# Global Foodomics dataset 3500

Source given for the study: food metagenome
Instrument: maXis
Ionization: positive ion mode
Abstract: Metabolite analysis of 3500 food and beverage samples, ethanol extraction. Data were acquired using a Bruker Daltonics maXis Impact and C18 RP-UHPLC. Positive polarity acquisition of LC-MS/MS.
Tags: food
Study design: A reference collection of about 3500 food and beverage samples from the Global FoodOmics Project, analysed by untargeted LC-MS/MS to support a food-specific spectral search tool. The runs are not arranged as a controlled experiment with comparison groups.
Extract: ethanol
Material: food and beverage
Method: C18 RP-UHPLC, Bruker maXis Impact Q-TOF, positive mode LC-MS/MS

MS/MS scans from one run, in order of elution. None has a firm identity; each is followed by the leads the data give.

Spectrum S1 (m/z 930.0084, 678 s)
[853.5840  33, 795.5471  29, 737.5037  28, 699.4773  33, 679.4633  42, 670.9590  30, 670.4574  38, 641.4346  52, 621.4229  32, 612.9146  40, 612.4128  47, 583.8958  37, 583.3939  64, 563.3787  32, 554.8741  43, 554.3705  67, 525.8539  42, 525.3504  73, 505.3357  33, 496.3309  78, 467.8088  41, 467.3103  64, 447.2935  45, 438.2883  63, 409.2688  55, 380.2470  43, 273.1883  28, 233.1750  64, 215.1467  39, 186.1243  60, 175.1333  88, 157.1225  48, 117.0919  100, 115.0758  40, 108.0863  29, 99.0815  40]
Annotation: Low-mass fragments fit 157.1225 C9H17O2+, 115.0758 C6H11O2+.

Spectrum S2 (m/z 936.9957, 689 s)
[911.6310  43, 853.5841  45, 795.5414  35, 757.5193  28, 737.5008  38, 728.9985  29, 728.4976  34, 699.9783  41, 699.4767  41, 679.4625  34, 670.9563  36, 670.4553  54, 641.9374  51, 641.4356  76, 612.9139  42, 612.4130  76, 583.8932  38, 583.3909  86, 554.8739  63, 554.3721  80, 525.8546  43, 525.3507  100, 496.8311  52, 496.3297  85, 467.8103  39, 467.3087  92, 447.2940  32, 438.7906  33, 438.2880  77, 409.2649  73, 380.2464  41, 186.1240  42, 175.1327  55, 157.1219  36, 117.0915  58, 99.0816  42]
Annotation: Low-mass fragments fit 117.0915 C6H13O2+.

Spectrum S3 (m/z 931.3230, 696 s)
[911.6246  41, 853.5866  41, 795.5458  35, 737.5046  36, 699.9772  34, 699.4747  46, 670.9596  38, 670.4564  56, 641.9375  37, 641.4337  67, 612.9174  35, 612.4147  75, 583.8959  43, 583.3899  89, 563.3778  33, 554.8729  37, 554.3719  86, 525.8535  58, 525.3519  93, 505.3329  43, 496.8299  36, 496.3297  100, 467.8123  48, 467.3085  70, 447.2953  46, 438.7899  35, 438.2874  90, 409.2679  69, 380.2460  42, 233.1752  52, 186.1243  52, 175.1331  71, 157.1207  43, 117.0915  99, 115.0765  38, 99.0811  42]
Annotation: Low-mass fragments fit 117.0915 C6H13O2+, 99.0811 C6H11O+.

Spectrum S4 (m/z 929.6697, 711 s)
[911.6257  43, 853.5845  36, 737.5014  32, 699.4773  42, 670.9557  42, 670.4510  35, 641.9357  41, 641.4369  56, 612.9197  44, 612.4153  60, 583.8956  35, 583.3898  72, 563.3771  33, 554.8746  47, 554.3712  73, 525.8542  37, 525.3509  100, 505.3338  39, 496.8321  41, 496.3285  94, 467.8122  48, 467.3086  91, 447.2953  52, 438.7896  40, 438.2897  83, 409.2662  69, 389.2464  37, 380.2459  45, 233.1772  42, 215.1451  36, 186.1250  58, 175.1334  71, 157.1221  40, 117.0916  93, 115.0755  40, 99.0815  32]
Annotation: Low-mass fragments fit 117.0916 C6H13O2+, 115.0755 C6H11O2+.

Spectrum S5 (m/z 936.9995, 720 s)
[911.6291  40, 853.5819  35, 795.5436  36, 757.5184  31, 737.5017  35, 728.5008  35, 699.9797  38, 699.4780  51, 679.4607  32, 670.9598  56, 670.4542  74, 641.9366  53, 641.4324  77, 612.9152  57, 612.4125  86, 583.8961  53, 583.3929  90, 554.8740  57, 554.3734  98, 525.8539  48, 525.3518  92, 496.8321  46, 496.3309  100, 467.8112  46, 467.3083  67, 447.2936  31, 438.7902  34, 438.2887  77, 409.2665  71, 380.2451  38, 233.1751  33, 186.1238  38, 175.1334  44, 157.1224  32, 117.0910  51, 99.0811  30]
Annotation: Low-mass fragments fit 157.1224 C9H17O2+, 117.0910 C6H13O2+, 99.0811 C6H11O+.

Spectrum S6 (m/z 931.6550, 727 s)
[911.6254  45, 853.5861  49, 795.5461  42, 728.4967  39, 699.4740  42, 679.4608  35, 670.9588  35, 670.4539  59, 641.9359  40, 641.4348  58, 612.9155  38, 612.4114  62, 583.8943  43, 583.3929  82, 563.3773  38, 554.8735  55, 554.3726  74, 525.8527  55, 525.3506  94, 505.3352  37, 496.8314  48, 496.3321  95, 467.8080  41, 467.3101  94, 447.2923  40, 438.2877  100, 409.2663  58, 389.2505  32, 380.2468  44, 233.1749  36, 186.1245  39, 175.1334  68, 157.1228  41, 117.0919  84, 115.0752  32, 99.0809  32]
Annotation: Low-mass fragments fit 157.1228 C9H17O2+, 115.0752 C6H11O2+, 99.0809 C6H11O+.

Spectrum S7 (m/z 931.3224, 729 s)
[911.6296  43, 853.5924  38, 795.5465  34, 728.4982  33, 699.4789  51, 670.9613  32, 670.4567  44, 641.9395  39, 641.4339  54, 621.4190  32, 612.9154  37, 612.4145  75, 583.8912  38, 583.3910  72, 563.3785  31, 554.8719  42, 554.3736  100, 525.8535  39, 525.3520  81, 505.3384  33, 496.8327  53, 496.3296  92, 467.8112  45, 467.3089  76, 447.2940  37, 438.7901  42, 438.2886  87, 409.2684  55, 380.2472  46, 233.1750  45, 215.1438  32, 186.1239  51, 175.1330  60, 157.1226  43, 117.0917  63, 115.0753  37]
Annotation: Low-mass fragments fit 157.1226 C9H17O2+, 117.0917 C6H13O2+, 115.0753 C6H11O2+.

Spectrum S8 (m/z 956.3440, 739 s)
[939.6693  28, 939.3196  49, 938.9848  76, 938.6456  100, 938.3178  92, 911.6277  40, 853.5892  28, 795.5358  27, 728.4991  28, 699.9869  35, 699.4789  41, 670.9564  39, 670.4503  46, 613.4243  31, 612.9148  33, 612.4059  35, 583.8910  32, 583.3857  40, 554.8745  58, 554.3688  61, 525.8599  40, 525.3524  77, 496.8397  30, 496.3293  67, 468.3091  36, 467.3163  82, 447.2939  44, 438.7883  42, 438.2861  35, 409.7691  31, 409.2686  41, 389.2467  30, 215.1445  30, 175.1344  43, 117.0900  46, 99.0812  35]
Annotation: Precursor loses NH3 to 939.3196. Low-mass fragments fit 99.0812 C6H11O+.

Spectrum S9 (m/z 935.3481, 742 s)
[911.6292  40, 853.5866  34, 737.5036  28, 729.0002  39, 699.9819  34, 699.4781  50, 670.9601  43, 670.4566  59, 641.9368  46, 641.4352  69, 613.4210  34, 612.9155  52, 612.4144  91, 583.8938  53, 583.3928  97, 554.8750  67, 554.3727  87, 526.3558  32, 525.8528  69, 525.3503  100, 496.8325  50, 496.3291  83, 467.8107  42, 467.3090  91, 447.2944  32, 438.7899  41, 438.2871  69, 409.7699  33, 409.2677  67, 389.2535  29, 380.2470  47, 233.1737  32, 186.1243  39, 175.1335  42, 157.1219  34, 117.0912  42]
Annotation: Low-mass fragments fit 117.0912 C6H13O2+.

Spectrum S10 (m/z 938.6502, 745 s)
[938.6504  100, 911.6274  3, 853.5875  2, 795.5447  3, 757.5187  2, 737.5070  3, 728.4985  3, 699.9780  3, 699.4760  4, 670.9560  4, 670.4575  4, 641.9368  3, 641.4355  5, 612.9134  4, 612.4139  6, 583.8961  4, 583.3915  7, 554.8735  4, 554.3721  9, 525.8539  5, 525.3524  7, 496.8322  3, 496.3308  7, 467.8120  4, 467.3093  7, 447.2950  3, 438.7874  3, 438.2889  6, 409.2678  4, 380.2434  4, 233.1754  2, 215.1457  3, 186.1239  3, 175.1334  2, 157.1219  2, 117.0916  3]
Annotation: Low-mass fragments fit 117.0916 C6H13O2+.

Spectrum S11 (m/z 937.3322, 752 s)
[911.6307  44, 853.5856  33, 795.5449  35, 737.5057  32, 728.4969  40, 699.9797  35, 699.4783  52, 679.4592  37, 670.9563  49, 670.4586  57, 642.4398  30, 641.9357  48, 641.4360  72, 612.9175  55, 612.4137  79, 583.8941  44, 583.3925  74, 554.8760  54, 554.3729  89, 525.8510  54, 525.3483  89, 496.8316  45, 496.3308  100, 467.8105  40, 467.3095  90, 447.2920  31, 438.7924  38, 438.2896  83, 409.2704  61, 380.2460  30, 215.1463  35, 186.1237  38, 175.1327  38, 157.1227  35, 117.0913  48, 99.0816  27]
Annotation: Low-mass fragments fit 157.1227 C9H17O2+, 117.0913 C6H13O2+.

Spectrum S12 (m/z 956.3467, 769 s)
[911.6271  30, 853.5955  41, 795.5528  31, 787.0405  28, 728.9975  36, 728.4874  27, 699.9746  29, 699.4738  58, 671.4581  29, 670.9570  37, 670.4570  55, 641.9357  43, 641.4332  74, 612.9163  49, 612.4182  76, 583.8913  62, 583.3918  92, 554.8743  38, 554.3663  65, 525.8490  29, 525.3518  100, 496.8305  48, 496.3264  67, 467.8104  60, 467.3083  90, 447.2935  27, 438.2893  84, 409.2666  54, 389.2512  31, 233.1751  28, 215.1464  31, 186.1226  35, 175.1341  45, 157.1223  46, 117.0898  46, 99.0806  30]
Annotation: Low-mass fragments fit 157.1223 C9H17O2+, 99.0806 C6H11O+.

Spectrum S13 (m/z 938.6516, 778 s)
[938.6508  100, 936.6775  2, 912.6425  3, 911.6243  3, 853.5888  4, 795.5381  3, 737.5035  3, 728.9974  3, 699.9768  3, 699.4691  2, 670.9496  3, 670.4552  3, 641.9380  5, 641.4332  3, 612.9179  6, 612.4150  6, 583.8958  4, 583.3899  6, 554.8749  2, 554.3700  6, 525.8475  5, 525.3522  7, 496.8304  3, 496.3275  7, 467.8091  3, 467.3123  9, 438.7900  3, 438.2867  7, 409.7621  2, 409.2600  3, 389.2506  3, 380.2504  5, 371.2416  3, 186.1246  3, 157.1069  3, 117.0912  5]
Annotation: Low-mass fragments fit 117.0912 C6H13O2+.

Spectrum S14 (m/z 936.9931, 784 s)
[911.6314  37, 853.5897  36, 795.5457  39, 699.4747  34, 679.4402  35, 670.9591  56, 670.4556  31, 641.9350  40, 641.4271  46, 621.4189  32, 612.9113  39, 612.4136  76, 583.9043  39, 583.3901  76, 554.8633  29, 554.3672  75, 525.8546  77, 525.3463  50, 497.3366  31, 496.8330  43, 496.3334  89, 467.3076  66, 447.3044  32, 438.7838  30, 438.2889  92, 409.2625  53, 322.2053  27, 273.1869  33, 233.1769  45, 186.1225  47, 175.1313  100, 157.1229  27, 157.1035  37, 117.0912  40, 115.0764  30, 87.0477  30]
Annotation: Low-mass fragments fit 157.1229 C9H17O2+, 117.0912 C6H13O2+.
